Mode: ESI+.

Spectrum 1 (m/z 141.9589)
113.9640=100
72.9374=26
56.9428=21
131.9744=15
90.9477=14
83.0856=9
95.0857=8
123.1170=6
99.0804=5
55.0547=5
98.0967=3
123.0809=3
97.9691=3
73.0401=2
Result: Reads as iron adduct ion (FeC3H4NO2+). Confidence 0.97. It comes off at 4.2 min.

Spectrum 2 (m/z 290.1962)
169.0862=100
127.0758=35 <C7H11O2+>
101.0598=23 <C5H9O2+>
123.0807=22
167.1067=22
227.1275=21 <C12H19O4+>
97.0649=21 <C6H9O+>
109.0650=18 <C7H9O+>
139.1122=17 <C9H15O+>
95.0854=16 <C7H11+>
99.0442=15 <C5H7O2+>
121.1013=14 <C9H13+>
124.0759=12
113.0600=11 <C6H9O2+>
Result: C14H28NO5+; most likely C14H24O5 as [M+NH4]+. No structure assigned. Confidence 0.90. It comes off at 4.3 min.

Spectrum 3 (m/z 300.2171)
123.0808=100
223.1338=16 <C13H19O3+>
89.0599=12
265.1444=12
111.0443=12 <C6H7O2+>
97.0650=11 <C6H9O+>
133.0861=11
137.0969=10 <C9H13O+>
237.1485=9 <C14H21O3+>
225.1141=9
219.1382=9 <C14H19O2+>
177.1274=7
115.0756=7 <C6H11O2+>
109.0652=7 <C7H9O+>
Result: C16H30NO4+; most likely C16H26O4 as [M+NH4]+. No structure assigned. Confidence 0.71. It comes off at 4.4 min.

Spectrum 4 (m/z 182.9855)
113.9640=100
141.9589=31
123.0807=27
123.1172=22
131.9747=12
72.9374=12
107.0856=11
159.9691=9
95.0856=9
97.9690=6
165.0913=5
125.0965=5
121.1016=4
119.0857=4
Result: Reads as iron adduct ion (FeC5H7N2O2+). Confidence 0.75. It comes off at 4.4 min.

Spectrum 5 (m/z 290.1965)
169.0862=100
121.1013=39 <C9H13+>
127.0758=35 <C7H11O2+>
101.0596=26 <C5H9O2+>
227.1277=20 <C12H19O4+>
123.0806=19
97.0652=17 <C6H9O+>
247.0965=16
139.1122=15 <C9H15O+>
95.0856=14 <C7H11+>
261.1493=13
99.0804=12 <C6H11O+>
99.0442=12 <C5H7O2+>
109.0649=11 <C7H9O+>
Result: C14H28NO5+; most likely C14H24O5 as [M+NH4]+. No structure assigned. Confidence 0.89. It comes off at 4.4 min.

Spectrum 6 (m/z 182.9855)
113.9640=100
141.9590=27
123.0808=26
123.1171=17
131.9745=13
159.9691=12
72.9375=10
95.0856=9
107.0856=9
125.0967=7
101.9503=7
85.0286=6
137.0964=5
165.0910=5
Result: Reads as iron adduct ion (FeC5H7N2O2+). Confidence 0.75. It comes off at 4.5 min.

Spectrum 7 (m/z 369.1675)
369.1678=100 <precursor>
204.0761=63 <C10H13NaO3+•>
188.0813=28 <C10H13NaO2+•>
205.0831=22 <C10H14NaO3+>
161.0210=15 <C7H6NaO3+>
163.0371=6 <C7H8NaO3+>
203.0678=6 <C10H12NaO3+>
189.0521=4 <C9H10NaO3+>
149.1357=4
153.0384=4
224.2358=4
148.0852=3
176.0412=3
Result: C20H26NaO5+; most likely C20H26O5 as [M+Na]+. No structure assigned. Confidence 0.85. It comes off at 4.6 min.

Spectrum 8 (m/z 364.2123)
141.0550=100 <C7H9O3+>
287.1282=41 <C17H19O4+>
183.1021=31 <C10H15O3+>
165.0914=16 <C10H13O2+>
137.0966=12 <C9H13O+>
259.1333=6 <C16H19O3+>
142.0584=5
288.1310=4
123.0439=3
109.1013=3
245.0806=3
135.0803=3
151.0388=3
147.0807=2
Result: C20H30NO5+; most likely C20H26O5 as [M+NH4]+. No structure assigned. Confidence 0.77. It comes off at 4.6 min.

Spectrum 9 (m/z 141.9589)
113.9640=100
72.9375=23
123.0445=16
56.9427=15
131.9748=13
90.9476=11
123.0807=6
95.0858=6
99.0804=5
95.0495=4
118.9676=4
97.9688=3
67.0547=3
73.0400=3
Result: Reads as iron adduct ion (FeC3H4NO2+). Confidence 0.97. It comes off at 4.6 min.

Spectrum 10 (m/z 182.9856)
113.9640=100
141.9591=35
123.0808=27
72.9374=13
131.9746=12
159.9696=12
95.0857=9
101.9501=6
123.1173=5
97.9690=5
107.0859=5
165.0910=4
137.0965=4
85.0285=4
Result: Likely inorganic or metal-containing ion. Confidence 0.80. It comes off at 4.6 min.

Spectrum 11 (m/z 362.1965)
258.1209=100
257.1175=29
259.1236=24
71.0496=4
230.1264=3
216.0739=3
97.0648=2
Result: Ion formula C20H28NO5+; adduct and structure open. This scan alone may not settle the call. Much of the strong signal is not assigned to this ion. It comes off at 4.7 min.

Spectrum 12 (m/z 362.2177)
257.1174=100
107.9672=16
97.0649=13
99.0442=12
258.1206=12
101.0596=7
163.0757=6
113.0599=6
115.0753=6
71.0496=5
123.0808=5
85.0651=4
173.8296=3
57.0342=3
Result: Ion formula probably C17H32NO7+. Much of the strong signal is not assigned to this ion. It comes off at 4.7 min.

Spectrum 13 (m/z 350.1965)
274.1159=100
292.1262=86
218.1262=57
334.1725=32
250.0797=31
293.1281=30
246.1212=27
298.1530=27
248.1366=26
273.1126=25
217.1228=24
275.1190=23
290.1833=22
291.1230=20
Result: Ion formula probably C19H28NO5+. Much of the strong signal is not assigned to this ion. It comes off at 4.8 min.

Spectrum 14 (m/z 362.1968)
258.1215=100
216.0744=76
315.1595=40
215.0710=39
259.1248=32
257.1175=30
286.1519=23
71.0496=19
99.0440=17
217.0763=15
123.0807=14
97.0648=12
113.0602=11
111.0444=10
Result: Ion formula C20H28NO5+; adduct and structure open. This scan alone may not settle the call. Much of the strong signal is not assigned to this ion. It comes off at 4.8 min.

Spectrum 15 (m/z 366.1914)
219.0656=100 <C12H11O4+>
247.0606=83
265.0713=74 <C13H13O6+>
237.0767=21 <C12H13O5+>
203.0709=11 <C12H11O3+>
261.1124=10 <C15H17O4+>
220.0687=9
221.0810=9 <C12H13O4+>
248.0632=7
175.0757=7 <C11H11O2+>
266.0758=7
307.1183=5 <C16H19O6+>
201.0547=5 <C12H9O3+>
61.9037=2
Result: C19H28NO6+; most likely C19H24O6 as [M+NH4]+. No structure assigned. Confidence 0.85. It comes off at 4.8 min.

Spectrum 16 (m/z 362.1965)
257.1176=100 <C16H17O3+>
215.0708=83 <C13H11O3+>
258.1210=38
216.0741=23
71.0496=8 <C4H7O+>
239.1070=7
229.1228=4 <C15H17O2+>
233.0813=3
187.0756=3
240.1111=2
259.1228=2
285.1121=2
Result: C20H28NO5+; most likely C20H24O5 as [M+NH4]+. No structure assigned. Confidence 0.85. It comes off at 4.8 min.
Chance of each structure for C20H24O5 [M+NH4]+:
  CC(C)=CCC(OC(=O)C(C)C)c1coc(-c2cc(O)ccc2O)c1 (10%)
  something else (90%)

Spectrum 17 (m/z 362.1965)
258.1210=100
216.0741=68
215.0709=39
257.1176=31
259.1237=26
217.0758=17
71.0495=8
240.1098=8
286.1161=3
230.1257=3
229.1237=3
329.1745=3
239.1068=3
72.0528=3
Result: Ion formula C20H28NO5+; adduct and structure open. This scan alone may not settle the call. Much of the strong signal is not assigned to this ion. It comes off at 4.8 min.

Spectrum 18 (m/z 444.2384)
312.1723=100 <C20H24O3+•>
311.1643=25 <C20H23O3+>
313.1758=14
241.1227=11 <C16H17O2+>
391.1908=10 <C25H27O4+>
285.1494=10 <C18H21O3+>
297.1496=7 <C19H21O3+>
270.1255=6
269.1180=5 <C17H17O3+>
409.2015=4 <C25H29O5+>
227.1070=3
330.1832=3
284.1776=3
339.1606=2
Result: C25H34NO6+; most likely C25H30O6 as [M+NH4]+. No structure assigned. Confidence 0.81. It comes off at 4.8 min.

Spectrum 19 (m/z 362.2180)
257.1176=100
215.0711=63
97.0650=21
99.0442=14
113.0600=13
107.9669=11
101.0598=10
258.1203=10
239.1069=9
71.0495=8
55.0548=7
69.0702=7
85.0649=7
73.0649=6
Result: Ion formula C17H32NO7+; adduct and structure open. This scan alone may not settle the call. Much of the strong signal is not assigned to this ion. It comes off at 4.8 min.

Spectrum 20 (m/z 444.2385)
312.1722=100 <C20H24O3+•>
313.1758=43
311.1648=25 <C20H23O3+>
297.1497=11 <C19H21O3+>
285.1498=10 <C18H21O3+>
391.1915=9 <C25H27O4+>
241.1231=8 <C16H17O2+>
270.1256=6
269.1178=5 <C17H17O3+>
392.1952=4
298.1520=4
409.2022=4
330.1805=4
314.1799=3
Result: C25H34NO6+; most likely C25H30O6 as [M+NH4]+. No structure assigned. Confidence 0.80. It comes off at 4.9 min.

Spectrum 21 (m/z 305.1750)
219.1019=100 <C13H15O3+>
139.0756=11 <C8H11O2+>
263.0920=10
287.1287=10
177.0549=9 <C10H9O3+>
247.1326=5 <C15H19O3+>
111.0807=5 <C7H11O+>
220.1048=5
97.0649=5 <C6H9O+>
219.1369=4
113.0598=4
95.0857=3
205.1227=3
107.9670=3
Result: Ion formula probably C18H25O4+. Confidence 0.80. It comes off at 4.9 min.

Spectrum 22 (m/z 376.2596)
376.2600=100 <precursor>
302.1870=14 <C17H24N3O2+>
293.1864=10 <C16H25N2O3+>
209.1291=4 <C11H17N2O2+>
57.0704=4 <C4H9+ (piece *C(C)(C)C)>
358.2487=3 <C21H32N3O2+>
292.2040=3 <C18H28O3+•>
275.1761=2 <C16H23N2O2+ (piece *c1cc(NC(=O)C(C)(C)C)cc(NC(=O)C(C)(C)C)c1)>
187.2047=1
95.9945=1
64.9032=1
Result: [M+H]+ of C21H33N3O3, probably CC(C)(C)C(=O)Nc1cc(NC(=O)C(C)(C)C)cc(NC(=O)C(C)(C)C)c1. Likely class: Benzene and substituted derivatives. Confidence 0.76. It comes off at 4.9 min.
Chance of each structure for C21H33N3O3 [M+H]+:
  CC(C)(C)C(=O)Nc1cc(NC(=O)C(C)(C)C)cc(NC(=O)C(C)(C)C)c1 (76%)
  something else (24%)

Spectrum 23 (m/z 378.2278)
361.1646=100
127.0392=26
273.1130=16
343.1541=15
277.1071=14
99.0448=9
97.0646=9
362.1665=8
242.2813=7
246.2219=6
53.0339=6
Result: Ion formula C21H32NO5+; adduct and structure open. Much of the strong signal is not assigned to this ion. It comes off at 4.9 min.

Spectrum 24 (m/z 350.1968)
245.1540=100 <C16H21O2+>
263.1645=51 <C16H23O3+>
246.1574=36
273.1489=35 <C17H21O3+>
291.1595=27 <C17H23O4+>
231.1018=23 <C14H15O3+>
264.1679=22
315.1595=22 <C19H23O4+>
203.1073=17 <C13H15O2+>
274.1523=12
316.1630=11
273.1129=11 <C16H17O4+>
292.1631=10
221.1176=7 <C13H17O3+>
Result: C19H28NO5+; most likely C19H24O5 as [M+NH4]+. No structure assigned. Confidence 0.75. It comes off at 5.0 min.

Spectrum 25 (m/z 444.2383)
312.1723=100 <C20H24O3+•>
270.1252=22 <C17H18O3+•>
311.1648=20 <C20H23O3+>
313.1764=15
269.1183=14 <C17H17O3+>
241.1236=11 <C16H17O2+>
285.1487=9 <C18H21O3+>
297.1490=8 <C19H21O3+>
391.1905=7 <C25H27O4+>
288.1361=5
367.1546=5 <C22H23O5+>
233.1182=5 <C14H17O3+>
287.1282=5 <C17H19O4+>
409.1995=5
Result: C25H34NO6+; most likely C25H30O6 as [M+NH4]+. No structure assigned. Confidence 0.80. It comes off at 5.0 min.

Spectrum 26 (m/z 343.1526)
163.0756=100 <C10H11O2+>
105.0338=62 <C7H5O+>
343.1516=29 <precursor>
123.0809=7
95.0858=7 <C7H11+>
121.1014=6 <C9H13+>
97.0652=5 <C6H9O+>
99.0443=5 <C5H7O2+>
227.8757=4
259.1376=4
217.0716=4
109.1018=4
69.0344=4
108.0798=4
Result: [M+H]+ of C20H22O5; best candidate, uncertain: Di(propylene glycol) dibenzoate, CC(COCC(C)OC(=O)c1ccccc1)OC(=O)c1ccccc1. Likely class: Benzene and substituted derivatives. Confidence 0.58. It comes off at 5.0 min.
Chance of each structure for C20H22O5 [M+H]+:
  Di(propylene glycol) dibenzoate, CC(COCC(C)OC(=O)c1ccccc1)OC(=O)c1ccccc1 (58%)
  2-(2-benzoyloxypropoxy)propyl benzoate, CC(COC(=O)c1ccccc1)OCC(C)OC(=O)c1ccccc1 (11%)
  3-(3-benzoyloxypropoxy)propyl benzoate, O=C(OCCCOCCCOC(=O)c1ccccc1)c1ccccc1 (10%)
  2-(1-benzoyloxypropan-2-yloxy)propyl benzoate, CC(COC(=O)c1ccccc1)OC(C)COC(=O)c1ccccc1 (9%)
  something else (12%)

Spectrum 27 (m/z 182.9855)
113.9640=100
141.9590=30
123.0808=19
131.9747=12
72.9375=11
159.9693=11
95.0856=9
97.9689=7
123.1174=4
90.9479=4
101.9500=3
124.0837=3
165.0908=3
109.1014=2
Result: Likely inorganic or metal-containing ion. Confidence 0.80. It comes off at 5.1 min.

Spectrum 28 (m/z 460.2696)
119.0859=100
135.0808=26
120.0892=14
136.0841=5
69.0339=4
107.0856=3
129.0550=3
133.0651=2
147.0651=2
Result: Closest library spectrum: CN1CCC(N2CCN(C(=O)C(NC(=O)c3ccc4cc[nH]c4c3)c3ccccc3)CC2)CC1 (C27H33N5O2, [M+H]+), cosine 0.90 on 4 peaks; too weak to name it. Low-mass fragments fit 135.0808 C9H11O+, 119.0859 C9H11+. It comes off at 5.1 min.

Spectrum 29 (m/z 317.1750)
301.1439=100 <C18H21O4+>
97.0650=45 <C6H9O+>
194.0902=33
99.0444=31 <C5H7O2+>
276.1298=22
244.0730=22
240.1095=21
230.1269=21
193.0870=21 <C11H13O3+>
258.1221=21
259.1302=21
115.0753=20 <C6H11O2+>
95.0858=19 <C7H11+>
101.0596=18 <C5H9O2+>
Result: Ion formula probably C19H25O4+. Confidence 0.61. It comes off at 5.1 min.
Chance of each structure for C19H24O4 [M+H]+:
  CC(C)(c1ccc(OCCO)cc1)c1ccc(OCCO)cc1 (14%)
  something else (86%)

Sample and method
Organism: Homo sapiens
Acquired on: Q Exactive
Preparation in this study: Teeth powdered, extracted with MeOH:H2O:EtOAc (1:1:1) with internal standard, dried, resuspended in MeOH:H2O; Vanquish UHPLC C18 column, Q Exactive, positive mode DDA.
Sample: material: tooth crown (enamel and dentin); treatment: peroxymonosulfate bleaching; method: C18 LC-MS/MS positive mode DDA, Q Exactive
Project: phase 3 300 human teeth samples
